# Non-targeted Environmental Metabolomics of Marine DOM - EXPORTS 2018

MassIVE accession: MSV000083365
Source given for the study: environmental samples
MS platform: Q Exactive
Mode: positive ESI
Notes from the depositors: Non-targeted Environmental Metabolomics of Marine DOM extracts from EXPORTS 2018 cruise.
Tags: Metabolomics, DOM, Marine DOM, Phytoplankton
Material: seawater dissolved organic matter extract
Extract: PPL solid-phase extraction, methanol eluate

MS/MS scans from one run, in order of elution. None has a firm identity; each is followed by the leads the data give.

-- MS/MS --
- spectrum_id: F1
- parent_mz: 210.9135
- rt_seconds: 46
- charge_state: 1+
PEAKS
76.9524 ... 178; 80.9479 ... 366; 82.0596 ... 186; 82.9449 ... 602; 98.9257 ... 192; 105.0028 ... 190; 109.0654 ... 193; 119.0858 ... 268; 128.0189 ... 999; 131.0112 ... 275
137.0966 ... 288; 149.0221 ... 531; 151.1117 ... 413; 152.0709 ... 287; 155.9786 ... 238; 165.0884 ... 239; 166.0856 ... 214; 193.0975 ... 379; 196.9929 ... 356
Unknown.

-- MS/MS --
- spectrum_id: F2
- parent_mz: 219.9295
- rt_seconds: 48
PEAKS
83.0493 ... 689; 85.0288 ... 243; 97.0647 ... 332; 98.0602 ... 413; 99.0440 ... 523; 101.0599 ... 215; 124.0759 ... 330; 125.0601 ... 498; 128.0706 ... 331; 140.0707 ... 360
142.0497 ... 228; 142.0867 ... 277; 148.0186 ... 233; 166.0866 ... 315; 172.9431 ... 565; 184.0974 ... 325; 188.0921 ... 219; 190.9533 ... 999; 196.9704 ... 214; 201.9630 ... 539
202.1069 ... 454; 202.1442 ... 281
No annotation.

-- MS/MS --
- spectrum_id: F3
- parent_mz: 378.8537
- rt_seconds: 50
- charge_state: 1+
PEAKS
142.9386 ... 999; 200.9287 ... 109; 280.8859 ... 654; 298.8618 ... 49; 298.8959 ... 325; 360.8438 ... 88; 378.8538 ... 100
Likely inorganic or metal-containing ion.
